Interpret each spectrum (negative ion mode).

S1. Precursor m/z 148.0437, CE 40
59.013	10	C2H3O2- (loss of C3H7NS)
70.030	76	C3H4NO- (loss of C2H6OS)
72.046	21	C3H6NO- (loss of C2H4OS)
86.025	10	C3H4NO2- (loss of C2H6S)
88.041	19	C3H6NO2- (loss of C2H4S)
100.040	16	C4H6NO2- (loss of CH4S)
101.024	7
113.841	6
120.067	100
130.051	15
148.043	9	precursor
Result: Composition C5H10NO2S-; not identified further. Eluted at 10.1 min.

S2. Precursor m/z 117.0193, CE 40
59.014	16	C2H3O2- acetate or sugar cross-ring ion
71.050	10
72.009	8
73.030	100	C3H5O2- (loss of CO2)
74.025	12
75.009	8	C2H3O3- (loss of C2H2O)
99.009	8	C4H3O3- (loss of H2O)
117.019	31	precursor
Result: Likely Succinic acid, O=C(O)CCC(=O)O (C4H6O4, [M-H]-). Eluted at 9.9 min.
Structure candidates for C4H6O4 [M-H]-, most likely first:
  Succinic acid, O=C(O)CCC(=O)O 0.77
  not listed 0.23

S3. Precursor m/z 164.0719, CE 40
50.950	3
72.009	33	C2H2NO2- (loss of C7H8)
91.055	6	C7H7- (loss of C2H3NO2)
103.055	31	C8H7- (loss of CH3NO2)
128.035	7
147.045	100	C9H7O2- (loss of NH3)
164.072	38	precursor
Result: Likely Phenylalanine, NC(Cc1ccccc1)C(=O)O (C9H11NO2, [M-H]-). Eluted at 9.8 min.
Structure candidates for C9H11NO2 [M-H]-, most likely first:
  Phenylalanine, NC(Cc1ccccc1)C(=O)O 0.74
  not listed 0.26

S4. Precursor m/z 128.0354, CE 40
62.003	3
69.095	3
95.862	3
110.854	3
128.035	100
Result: Best ion formula, uncertain: C5H6NO3-. Eluted at 10.0 min.

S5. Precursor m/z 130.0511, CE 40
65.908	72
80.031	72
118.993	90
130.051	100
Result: Best ion formula, uncertain: C5H8NO3-. This scan alone may not settle the call. The spectrum may be mixed. Eluted at 9.9 min.

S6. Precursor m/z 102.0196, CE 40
56.906	3
57.034	24
58.030	13	C2H4NO- (loss of CO2)
59.014	30	C2H3O2- (loss of HNCO)
73.030	7
74.025	28	C2H4NO2- (loss of CO)
85.030	11
102.020	100	precursor
Result: [M-H]- of C3H5NO3; best candidate, uncertain: N-formylglycine, O=CNCC(=O)O. Eluted at 10.0 min.
Structure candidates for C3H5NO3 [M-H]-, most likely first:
  N-formylglycine, O=CNCC(=O)O 0.70
  not listed 0.30

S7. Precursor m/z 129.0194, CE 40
68.051	24
85.030	100	C4H5O2- (loss of CO2)
88.041	23
Result: Ion C5H5O4-, likely [M-H]- of C5H6O4; structure open. The spectrum may be mixed. Eluted at 9.9 min.
Structure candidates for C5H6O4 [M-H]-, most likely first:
  Citraconic acid, CC(=CC(=O)O)C(=O)O 0.07
  Itaconic acid, C=C(CC(=O)O)C(=O)O 0.04
  not listed 0.89

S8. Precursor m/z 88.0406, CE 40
59.013	3	C2H3O2- (loss of CH3N)
65.945	1
71.014	12	C3H3O2- (loss of NH3)
88.041	100	precursor
Result: Ion C3H6NO2-, likely [M-H]- of C3H7NO2; structure open. Eluted at 10.1 min.

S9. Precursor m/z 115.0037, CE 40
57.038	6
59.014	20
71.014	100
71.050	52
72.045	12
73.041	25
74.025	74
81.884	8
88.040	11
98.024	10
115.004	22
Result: [M-H]- of C4H4O4; best candidate, uncertain: Fumaric acid, O=C(O)C=CC(=O)O. Eluted at 9.9 min.

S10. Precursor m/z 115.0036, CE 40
68.946	11
71.014	100	C3H3O2- (loss of CO2)
71.050	27
74.025	42
115.004	22	precursor
Result: [M-H]- of C4H4O4; best candidate, uncertain: Fumaric acid, O=C(O)C=CC(=O)O. Eluted at 10.1 min.
Structure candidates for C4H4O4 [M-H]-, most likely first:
  Fumaric acid, O=C(O)C=CC(=O)O 0.51
  5,5-dihydroxyfuran-2-one, O=C1C=CC(O)(O)O1 0.08
  3-hydroxy-4-oxobut-2-enoic acid, O=CC(O)=CC(=O)O 0.08
  not listed 0.33

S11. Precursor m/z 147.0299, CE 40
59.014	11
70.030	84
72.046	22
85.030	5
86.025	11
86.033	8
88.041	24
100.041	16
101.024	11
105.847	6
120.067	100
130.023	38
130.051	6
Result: Composition C5H7O5-; not identified further. Much of the strong signal is not assigned to this ion. Eluted at 9.9 min.

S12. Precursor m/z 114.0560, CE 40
71.014	12	C3H3O2- (loss of C2H5N)
85.060	2
86.025	3	C3H4NO2- (loss of C2H4)
91.937	2
114.056	100	precursor
Result: Ion C5H8NO2-, likely [M-H]- of C5H9NO2; structure open. Eluted at 9.9 min.

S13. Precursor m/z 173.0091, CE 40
85.030	100	C4H5O2- (loss of C2O4)
111.009	8	C5H3O3- (loss of CH2O3)
111.081	7
129.019	10	C5H5O4- (loss of CO2)
130.087	8
131.091	3
154.947	6
Result: Likely Aconitic acid, O=C(O)C=C(CC(=O)O)C(=O)O (C6H6O6, [M-H]-). Eluted at 9.8 min.
Structure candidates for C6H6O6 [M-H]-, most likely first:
  Aconitic acid, O=C(O)C=C(CC(=O)O)C(=O)O 0.72
  not listed 0.28

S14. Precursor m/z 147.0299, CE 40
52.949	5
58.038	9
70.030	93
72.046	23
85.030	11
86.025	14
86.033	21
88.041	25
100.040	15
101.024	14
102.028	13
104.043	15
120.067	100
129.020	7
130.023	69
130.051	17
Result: Composition C5H7O5-; not identified further. Much of the strong signal is not assigned to this ion. Eluted at 9.7 min.

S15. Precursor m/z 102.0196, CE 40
57.034	31
58.030	20	C2H4NO- (loss of CO2)
59.014	39	C2H3O2- (loss of HNCO)
73.030	9
74.025	28	C2H4NO2- (loss of CO)
85.030	11
93.033	4
102.020	100	precursor
Result: [M-H]- of C3H5NO3; best candidate, uncertain: N-formylglycine, O=CNCC(=O)O. Eluted at 10.2 min.
Structure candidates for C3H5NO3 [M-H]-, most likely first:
  N-formylglycine, O=CNCC(=O)O 0.70
  not listed 0.30

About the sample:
Organism: Mus musculus
Instrument: Thermo Q Exactive Orbitrap
Material: T cells
Extract: 80% methanol
This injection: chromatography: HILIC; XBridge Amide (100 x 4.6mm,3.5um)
